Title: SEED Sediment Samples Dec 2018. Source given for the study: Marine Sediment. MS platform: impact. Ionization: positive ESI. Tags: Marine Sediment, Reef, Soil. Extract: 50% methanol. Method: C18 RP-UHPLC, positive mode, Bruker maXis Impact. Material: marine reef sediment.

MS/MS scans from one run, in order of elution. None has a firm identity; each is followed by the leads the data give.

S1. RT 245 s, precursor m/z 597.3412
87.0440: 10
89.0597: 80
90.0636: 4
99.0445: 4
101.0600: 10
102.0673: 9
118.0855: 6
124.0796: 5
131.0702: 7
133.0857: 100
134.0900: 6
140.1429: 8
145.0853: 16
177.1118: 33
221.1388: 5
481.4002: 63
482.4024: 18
Low-mass fragments fit 133.0857 C6H13O3+, 89.0597 C4H9O2+, 87.0440 C4H7O2+. No confident formula. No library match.

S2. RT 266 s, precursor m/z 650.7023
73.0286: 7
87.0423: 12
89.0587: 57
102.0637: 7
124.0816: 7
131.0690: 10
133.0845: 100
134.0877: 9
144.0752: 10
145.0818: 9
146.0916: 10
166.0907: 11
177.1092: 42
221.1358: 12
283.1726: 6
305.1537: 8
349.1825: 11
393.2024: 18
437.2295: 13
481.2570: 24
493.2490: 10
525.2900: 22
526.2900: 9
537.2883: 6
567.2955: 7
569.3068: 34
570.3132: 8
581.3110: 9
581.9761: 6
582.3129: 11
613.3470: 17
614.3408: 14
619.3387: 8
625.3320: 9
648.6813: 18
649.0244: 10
Low-mass fragments fit 146.0916 C5H12N3O2+, 73.0286 C3H5O2+. No confident formula. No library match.

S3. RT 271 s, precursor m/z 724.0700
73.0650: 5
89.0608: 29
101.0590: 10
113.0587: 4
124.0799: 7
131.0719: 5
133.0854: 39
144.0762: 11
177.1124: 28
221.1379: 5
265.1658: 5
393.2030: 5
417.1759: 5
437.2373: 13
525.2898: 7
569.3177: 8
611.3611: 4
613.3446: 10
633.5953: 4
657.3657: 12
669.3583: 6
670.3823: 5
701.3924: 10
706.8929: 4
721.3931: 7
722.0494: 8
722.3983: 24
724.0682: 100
Low-mass fragments fit 144.0762 C5H10N3O2+, 133.0854 C6H13O3+, 73.0650 C4H9O+. No confident formula. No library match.

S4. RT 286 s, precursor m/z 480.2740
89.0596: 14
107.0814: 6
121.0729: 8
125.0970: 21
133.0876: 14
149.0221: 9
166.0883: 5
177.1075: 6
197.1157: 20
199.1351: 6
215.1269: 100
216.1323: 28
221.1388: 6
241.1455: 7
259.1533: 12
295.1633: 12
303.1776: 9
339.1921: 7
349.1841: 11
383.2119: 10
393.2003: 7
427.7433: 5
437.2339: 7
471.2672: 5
Low-mass fragments fit 107.0814 C3H11N2O2+, 89.0596 C4H9O2+. No confident formula. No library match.

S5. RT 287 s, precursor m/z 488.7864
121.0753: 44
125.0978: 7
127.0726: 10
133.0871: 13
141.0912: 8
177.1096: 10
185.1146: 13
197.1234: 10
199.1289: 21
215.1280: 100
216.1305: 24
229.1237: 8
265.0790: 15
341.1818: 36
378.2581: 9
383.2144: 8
Low-mass fragments fit 141.0912 C8H13O2+, 121.0753 C7H9N2+. No confident formula. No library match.

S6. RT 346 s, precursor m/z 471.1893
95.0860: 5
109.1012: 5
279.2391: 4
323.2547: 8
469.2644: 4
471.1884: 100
The ion is C26H28N2NaO5+. Another ion of the same compound would help confirm this.

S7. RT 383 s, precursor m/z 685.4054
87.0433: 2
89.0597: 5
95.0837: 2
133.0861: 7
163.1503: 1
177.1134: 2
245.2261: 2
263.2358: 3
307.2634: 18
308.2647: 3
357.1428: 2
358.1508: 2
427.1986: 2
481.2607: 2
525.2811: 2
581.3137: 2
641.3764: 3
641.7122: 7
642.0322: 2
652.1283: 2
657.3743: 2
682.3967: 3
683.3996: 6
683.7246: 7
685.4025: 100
Low-mass fragments fit 133.0861 C6H13O3+, 89.0597 C4H9O2+, 87.0433 C4H7O2+. No confident formula. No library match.

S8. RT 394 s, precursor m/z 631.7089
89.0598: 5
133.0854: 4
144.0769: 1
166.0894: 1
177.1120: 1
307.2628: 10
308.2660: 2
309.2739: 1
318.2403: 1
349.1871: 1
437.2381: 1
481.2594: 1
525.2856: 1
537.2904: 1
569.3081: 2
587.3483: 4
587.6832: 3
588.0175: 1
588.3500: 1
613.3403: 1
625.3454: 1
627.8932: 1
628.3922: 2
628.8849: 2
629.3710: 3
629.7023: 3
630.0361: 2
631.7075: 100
Low-mass fragments fit 144.0769 C5H10N3O2+, 133.0854 C6H13O3+, 89.0598 C4H9O2+. No confident formula. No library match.

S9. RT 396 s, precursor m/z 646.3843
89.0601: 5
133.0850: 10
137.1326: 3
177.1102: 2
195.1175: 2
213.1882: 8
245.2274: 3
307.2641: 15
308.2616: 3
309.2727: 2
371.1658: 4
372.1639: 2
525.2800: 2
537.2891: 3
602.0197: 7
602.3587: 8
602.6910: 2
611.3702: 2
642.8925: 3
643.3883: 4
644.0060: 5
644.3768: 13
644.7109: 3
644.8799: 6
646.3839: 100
Low-mass fragments fit 137.1326 C10H17+, 89.0601 C4H9O2+. No confident formula. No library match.

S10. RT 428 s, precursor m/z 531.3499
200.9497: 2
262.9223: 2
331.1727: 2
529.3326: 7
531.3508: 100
Tentative composition C26H52NaO9+. Another ion of the same compound would help confirm this.

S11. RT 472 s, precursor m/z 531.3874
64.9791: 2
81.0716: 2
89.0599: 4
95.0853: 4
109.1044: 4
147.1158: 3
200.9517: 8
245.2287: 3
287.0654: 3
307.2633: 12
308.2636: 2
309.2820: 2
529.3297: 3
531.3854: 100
Low-mass fragments fit 95.0853 C7H11+, 89.0599 C4H9O2+. No confident formula. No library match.

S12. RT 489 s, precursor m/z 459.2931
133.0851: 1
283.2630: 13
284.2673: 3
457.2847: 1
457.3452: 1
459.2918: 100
Tentative formulas, best first: C28H43O3S+ (57% of fragment height). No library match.

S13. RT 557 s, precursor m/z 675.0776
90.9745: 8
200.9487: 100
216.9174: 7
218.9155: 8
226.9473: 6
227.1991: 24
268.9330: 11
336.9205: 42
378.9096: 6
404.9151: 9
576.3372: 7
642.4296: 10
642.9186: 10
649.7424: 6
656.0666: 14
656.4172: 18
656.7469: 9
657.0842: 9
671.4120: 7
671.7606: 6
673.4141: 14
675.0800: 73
Likely inorganic or metal-containing ion. Confidence 0.80.

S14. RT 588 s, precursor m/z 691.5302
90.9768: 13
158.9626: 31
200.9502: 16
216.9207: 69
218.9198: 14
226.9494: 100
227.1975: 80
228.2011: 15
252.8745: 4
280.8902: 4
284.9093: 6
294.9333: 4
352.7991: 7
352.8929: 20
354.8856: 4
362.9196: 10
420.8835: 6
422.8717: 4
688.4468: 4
Likely inorganic or metal-containing ion. Confidence 0.80.
